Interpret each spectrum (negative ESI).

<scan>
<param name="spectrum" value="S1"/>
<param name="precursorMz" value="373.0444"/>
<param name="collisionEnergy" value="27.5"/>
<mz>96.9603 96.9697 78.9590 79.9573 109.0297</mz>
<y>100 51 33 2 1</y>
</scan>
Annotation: Reads as inorganic or metal-containing ion.

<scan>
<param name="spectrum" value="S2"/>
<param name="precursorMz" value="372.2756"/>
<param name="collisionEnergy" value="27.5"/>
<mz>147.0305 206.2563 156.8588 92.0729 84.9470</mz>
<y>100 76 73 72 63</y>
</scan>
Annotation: Ion formula probably C20H38NO5-. Much of the strong signal is not assigned to this ion.

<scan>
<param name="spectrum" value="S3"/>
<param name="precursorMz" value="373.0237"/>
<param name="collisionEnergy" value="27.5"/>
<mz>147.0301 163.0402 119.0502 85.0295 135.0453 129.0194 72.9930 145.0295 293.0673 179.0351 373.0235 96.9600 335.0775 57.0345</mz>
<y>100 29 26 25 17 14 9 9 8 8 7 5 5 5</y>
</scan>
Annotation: Candidate ion formulas, none certain: C14H15O8P2- 0.20; C14H13O10S- 0.13. Low-mass fragments fit 147.0301 C5H7O5-, 129.0194 C5H5O4-, 85.0295 C4H5O2-, 72.9930 C2HO3-.

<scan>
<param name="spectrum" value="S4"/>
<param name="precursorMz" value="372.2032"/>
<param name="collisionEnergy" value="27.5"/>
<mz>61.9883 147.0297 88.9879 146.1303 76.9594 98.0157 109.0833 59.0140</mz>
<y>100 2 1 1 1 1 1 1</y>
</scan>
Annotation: Ion formula probably C18H30NO7-.

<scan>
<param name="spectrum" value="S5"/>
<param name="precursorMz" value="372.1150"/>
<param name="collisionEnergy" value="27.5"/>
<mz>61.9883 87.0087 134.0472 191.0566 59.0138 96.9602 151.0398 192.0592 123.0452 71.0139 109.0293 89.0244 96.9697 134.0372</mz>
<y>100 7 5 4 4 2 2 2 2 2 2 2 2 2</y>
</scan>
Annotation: Candidate ion formulas, none certain: C13H18N5O8- 0.09. Low-mass fragments fit 134.0472 C5H4N5-, 87.0087 C3H3O3-.

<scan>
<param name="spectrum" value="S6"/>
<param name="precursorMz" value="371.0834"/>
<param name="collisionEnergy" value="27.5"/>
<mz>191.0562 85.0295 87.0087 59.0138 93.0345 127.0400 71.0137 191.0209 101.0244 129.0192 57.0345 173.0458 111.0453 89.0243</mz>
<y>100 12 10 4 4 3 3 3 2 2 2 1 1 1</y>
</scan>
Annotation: Candidate ion formulas, none certain: C12H19O13- 0.87; C13H15N4O9- 0.13. If C12H19O13-: peaks explained: 191.0562 C7H11O6-, 87.0087 C3H3O3-, 85.0295 C4H5O2-.

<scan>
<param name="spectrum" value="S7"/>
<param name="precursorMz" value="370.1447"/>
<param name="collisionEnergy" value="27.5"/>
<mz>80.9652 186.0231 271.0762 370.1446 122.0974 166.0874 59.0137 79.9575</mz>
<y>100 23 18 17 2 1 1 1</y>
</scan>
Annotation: Ion formula probably C16H24N3O5S-.
Peak formulas, by exact mass: 80.9652: HO3S- | 186.0231: C7H8NO3S- | 271.0762: C11H15N2O4S- loss of C5H9NO | 370.1446: C16H24N3O5S- (precursor)

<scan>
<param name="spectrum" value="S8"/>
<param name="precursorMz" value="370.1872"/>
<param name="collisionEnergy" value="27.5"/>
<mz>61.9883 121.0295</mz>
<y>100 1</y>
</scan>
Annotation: Ion formula probably C18H28NO7-.

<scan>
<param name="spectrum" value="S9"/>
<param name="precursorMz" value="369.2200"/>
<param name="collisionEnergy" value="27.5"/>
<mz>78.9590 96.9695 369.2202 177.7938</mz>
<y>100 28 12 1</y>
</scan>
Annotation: Ion C20H34O4P-, likely [M-H]- of C20H35O4P; structure open.
Candidates for C20H35O4P [M-H]-, with the chance of each: CC(C)=CCCC(C)=CCCC(C)=CCCC(C)=CCOP(=O)(O)O (0.28) | C=C(C)C(CC=C(C)CCC=C(C)C)CCC(C)=CCOP(=O)(O)O (0.05) | bis[(2E)-3,7-dimethylocta-2,6-dienyl] hydrogen phosphate, CC(C)=CCCC(C)=CCOP(=O)(O)OCC=C(C)CCC=C(C)C (0.03) | none of these (0.64)
Peak formulas, by exact mass: 78.9590: O3P- | 96.9695: H2O4P- | 369.2202: C20H34O4P- (precursor)

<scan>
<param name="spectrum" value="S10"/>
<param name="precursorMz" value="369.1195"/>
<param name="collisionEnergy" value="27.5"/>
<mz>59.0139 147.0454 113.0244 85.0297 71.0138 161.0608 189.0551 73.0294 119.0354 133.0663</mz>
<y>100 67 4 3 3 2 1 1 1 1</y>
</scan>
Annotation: Tentatively 1-O-trans-cinnamoyl-beta-D-glucopyranose, O=C(C=Cc1ccccc1)OC1OC(CO)C(O)C(O)C1O or a related isomer (C15H18O7, [M+CH3COO]-).
Candidates for C15H18O7 [M+CH3COO]-, with the chance of each: 1-O-trans-cinnamoyl-beta-D-glucopyranose, O=C(C=Cc1ccccc1)OC1OC(CO)C(O)C(O)C1O (0.60) | 2-O-Cinnamoyl-glucopyranose, O=C(C=Cc1ccccc1)OC1C(O)OC(CO)C(O)C1O (0.12) | t-Cinnamoyl glucose, O=C(C=Cc1ccccc1)OCC1OC(O)C(O)C(O)C1O (0.05) | none of these (0.23)
Peak formulas, by exact mass: 59.0139: C2H3O2- | 113.0244: C5H5O3- | 147.0454: C9H7O2-

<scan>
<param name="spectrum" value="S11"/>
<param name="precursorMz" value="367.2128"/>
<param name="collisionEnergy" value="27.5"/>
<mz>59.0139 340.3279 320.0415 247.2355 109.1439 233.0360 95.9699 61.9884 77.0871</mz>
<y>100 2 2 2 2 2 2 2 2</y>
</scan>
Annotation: Ion formula probably C20H31O6-.
Peak formulas, by exact mass: 59.0139: C2H3O2-

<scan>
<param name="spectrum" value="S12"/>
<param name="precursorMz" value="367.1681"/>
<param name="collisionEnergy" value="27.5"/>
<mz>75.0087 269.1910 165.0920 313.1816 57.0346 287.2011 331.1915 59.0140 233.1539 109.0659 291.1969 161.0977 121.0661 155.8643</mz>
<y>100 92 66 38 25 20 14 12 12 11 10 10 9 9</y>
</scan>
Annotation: Ion formula probably C20H28ClO4-.
Peak formulas, by exact mass: 57.0346: C3H5O- | 59.0140: C2H3O2- | 75.0087: C2H3O3- | 109.0659: C7H9O- | 121.0661: C8H9O- | 161.0977: C11H13O- | 165.0920: C10H13O2- | 233.1539: C15H21O2- | 269.1910: C19H25O- loss of CH3ClO3 | 287.2011: C19H27O2- loss of CHClO2 | 291.1969: C18H27O3- loss of C2HClO | 313.1816: C20H25O3- loss of H3ClO | 331.1915: C20H27O4- loss of HCl

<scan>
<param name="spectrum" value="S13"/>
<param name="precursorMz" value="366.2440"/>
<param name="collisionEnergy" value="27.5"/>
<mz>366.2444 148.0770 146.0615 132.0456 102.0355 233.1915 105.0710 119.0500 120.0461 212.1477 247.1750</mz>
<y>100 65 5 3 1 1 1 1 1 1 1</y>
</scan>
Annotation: [M-H]- of C24H33NO2, probably N-benzyl-3-(3,5-ditert-butyl-4-hydroxyphenyl)propanamide, CC(C)(C)c1cc(CCC(=O)NCc2ccccc2)cc(C(C)(C)C)c1O. Class: Benzene and substituted derivatives.
Candidates for C24H33NO2 [M-H]-, with the chance of each: N-benzyl-3-(3,5-ditert-butyl-4-hydroxyphenyl)propanamide, CC(C)(C)c1cc(CCC(=O)NCc2ccccc2)cc(C(C)(C)C)c1O (0.72) | none of these (0.28)
Peak formulas, by exact mass: 132.0456: C8H6NO- | 146.0615: C9H8NO- | 148.0770: C9H10NO- | 366.2444: C24H32NO2- (precursor)

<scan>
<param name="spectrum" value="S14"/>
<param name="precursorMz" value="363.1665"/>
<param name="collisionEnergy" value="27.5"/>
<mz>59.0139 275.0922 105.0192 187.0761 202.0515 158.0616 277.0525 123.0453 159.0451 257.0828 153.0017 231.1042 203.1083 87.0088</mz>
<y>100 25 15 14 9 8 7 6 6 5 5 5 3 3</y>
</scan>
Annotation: Ion formula probably C16H27O9-.
Peak formulas, by exact mass: 59.0139: C2H3O2- | 105.0192: C3H5O4- | 123.0453: C7H7O2- | 159.0451: C10H7O2- | 187.0761: C12H11O2- | 275.0922: C15H15O5- loss of CH12O4

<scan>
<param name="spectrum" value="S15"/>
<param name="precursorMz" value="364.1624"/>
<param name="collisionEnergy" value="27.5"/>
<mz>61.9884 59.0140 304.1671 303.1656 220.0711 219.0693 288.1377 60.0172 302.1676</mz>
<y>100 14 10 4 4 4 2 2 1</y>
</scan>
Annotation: Low-mass fragments fit 59.0140 C2H3O2-.

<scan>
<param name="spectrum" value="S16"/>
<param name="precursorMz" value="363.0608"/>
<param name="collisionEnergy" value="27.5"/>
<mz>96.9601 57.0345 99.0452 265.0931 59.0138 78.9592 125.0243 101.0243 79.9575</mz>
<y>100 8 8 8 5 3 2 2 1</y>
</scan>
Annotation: Reads as inorganic or metal-containing ion.

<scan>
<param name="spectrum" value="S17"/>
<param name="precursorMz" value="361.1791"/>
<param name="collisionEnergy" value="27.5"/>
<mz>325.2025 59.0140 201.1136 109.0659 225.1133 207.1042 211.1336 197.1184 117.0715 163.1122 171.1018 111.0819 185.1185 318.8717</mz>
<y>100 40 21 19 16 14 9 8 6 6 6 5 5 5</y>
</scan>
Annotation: Precursor loses HCl to 325.2025. Low-mass fragments fit 117.0715 C9H9-, 111.0819 C7H11O-, 109.0659 C7H9O-, 59.0140 C2H3O2-.

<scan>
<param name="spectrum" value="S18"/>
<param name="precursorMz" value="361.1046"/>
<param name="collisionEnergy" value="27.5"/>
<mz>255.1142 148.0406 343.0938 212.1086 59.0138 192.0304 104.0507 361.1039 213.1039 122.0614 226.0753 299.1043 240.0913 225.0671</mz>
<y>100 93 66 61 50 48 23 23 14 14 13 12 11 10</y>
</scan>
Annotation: Ion C17H17N2O7-, likely [M-H]- of C17H18N2O7; structure open.
Peak formulas, by exact mass: 59.0138: C2H3O2- | 104.0507: C7H6N- | 122.0614: C7H8NO- | 148.0406: C8H6NO2- | 192.0304: C9H6NO4- | 212.1086: C14H14NO- | 213.1039: C13H13N2O- | 225.0671: C13H9N2O2- | 226.0753: C13H10N2O2-• | 240.0913: C14H12N2O2-• | 255.1142: C15H15N2O2- | 299.1043: C16H15N2O4- loss of CH2O3 | 343.0938: C17H15N2O6- loss of H2O | 361.1039: C17H17N2O7- (precursor)

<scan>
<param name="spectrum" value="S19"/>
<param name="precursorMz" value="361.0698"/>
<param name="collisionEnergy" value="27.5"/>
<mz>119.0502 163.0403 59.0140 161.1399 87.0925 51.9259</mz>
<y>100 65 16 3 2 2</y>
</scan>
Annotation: Tentatively O=C(O)C=Cc1ccccc1OC1OC(CO)C(O)C(O)C1O or a related isomer (C15H18O8, [M+Cl]-).
Candidates for C15H18O8 [M+Cl]-, with the chance of each: O=C(O)C=Cc1ccccc1OC1OC(CO)C(O)C(O)C1O (0.68) | O=C(O)C=Cc1ccc(OC2OC(CO)C(O)C(O)C2O)cc1 (0.08) | O=C(C=Cc1ccccc1O)OC1OC(CO)C(O)C(O)C1O (0.06) | Coumaroyl Hexoside, O=C(C=Cc1ccc(O)cc1)OC1OC(CO)C(O)C(O)C1O (0.03) | none of these (0.15)
Peak formulas, by exact mass: 59.0140: C2H3O2- | 119.0502: C8H7O- | 163.0403: C9H7O3-

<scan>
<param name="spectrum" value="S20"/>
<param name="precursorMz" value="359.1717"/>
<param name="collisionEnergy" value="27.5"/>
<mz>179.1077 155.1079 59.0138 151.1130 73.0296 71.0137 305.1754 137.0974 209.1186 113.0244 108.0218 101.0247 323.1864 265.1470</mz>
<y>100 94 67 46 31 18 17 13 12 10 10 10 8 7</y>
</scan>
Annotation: Ion formula probably C17H27O8-.
Peak formulas, by exact mass: 59.0138: C2H3O2- | 71.0137: C3H3O2- | 73.0296: C3H5O2- | 101.0247: C4H5O3- | 108.0218: C6H4O2-• | 113.0244: C5H5O3- | 137.0974: C9H13O- | 151.1130: C10H15O- | 155.1079: C9H15O2- | 179.1077: C11H15O2- | 209.1186: C12H17O3-

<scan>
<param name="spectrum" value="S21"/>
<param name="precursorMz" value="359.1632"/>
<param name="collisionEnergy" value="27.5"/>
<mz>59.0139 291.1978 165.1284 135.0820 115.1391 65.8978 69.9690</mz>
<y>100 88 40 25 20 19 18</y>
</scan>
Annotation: Low-mass fragments fit 165.1284 C11H17O-, 135.0820 C9H11O-, 59.0139 C2H3O2-.

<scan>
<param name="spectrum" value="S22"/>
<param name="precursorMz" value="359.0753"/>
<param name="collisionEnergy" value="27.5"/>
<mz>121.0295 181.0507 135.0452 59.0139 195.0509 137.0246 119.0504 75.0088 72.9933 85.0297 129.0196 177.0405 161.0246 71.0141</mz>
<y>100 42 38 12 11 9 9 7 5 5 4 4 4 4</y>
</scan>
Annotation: Candidate ion formulas, none certain: C11H20O11P- 0.43. Low-mass fragments fit 75.0088 C2H3O3-, 59.0139 C2H3O2-.

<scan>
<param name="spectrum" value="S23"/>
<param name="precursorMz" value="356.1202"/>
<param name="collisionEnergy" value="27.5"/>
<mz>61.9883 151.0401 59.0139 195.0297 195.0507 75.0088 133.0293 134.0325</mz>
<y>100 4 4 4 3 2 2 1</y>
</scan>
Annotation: Candidate ion formulas, none certain: C12H22NO11- 0.90.

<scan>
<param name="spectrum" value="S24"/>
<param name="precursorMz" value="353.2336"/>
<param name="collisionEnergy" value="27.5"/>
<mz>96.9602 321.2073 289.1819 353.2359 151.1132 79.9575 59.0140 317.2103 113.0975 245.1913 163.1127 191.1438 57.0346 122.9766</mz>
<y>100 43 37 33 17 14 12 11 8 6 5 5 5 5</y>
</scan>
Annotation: Ion formula probably C20H33O5-.

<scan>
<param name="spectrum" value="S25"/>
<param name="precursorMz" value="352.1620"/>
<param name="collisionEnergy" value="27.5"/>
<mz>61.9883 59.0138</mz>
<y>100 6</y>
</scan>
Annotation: Ion formula probably C14H26NO9-.
Peak formulas, by exact mass: 59.0138: C2H3O2-

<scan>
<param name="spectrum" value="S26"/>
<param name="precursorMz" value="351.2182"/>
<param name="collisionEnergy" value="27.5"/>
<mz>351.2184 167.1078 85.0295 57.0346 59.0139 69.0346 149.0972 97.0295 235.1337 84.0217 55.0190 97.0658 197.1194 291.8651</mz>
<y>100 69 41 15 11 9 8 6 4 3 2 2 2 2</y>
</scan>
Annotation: Ion C20H31O5-, likely [M-H]- of C20H32O5; structure open.
Peak formulas, by exact mass: 57.0346: C3H5O- | 59.0139: C2H3O2- | 69.0346: C4H5O- | 85.0295: C4H5O2- | 97.0295: C5H5O2- | 149.0972: C10H13O- | 167.1078: C10H15O2- | 235.1337: C14H19O3- | 351.2184: C20H31O5- (precursor)

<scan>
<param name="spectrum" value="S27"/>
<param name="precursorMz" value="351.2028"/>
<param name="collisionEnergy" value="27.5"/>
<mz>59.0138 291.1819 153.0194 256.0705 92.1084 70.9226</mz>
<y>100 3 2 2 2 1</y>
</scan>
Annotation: Ion formula probably C16H31O8-.
Peak formulas, by exact mass: 59.0138: C2H3O2-

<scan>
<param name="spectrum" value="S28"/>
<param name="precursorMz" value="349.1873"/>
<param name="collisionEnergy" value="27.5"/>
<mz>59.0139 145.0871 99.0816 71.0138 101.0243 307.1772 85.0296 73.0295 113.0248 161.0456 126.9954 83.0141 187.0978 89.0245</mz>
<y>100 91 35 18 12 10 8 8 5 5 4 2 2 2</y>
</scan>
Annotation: Ion C16H29O8-, likely [M-H]- of C16H30O8; structure open. Class: Fatty Acyls.
Peak formulas, by exact mass: 59.0139: C2H3O2- | 71.0138: C3H3O2- | 73.0295: C3H5O2- | 85.0296: C4H5O2- | 99.0816: C6H11O- | 101.0243: C4H5O3- | 113.0248: C5H5O3- | 145.0871: C7H13O3- | 161.0456: C6H9O5- | 307.1772: C14H27O7- loss of C2H2O

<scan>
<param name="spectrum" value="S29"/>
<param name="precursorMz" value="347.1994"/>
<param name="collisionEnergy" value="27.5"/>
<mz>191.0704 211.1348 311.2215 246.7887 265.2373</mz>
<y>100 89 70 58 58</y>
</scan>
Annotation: Ion formula probably C18H32ClO4-. Much of the strong signal is not assigned to this ion.

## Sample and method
Organism listed for the study: Alsophila spinulosa
Acquired on: Q Exactive
Data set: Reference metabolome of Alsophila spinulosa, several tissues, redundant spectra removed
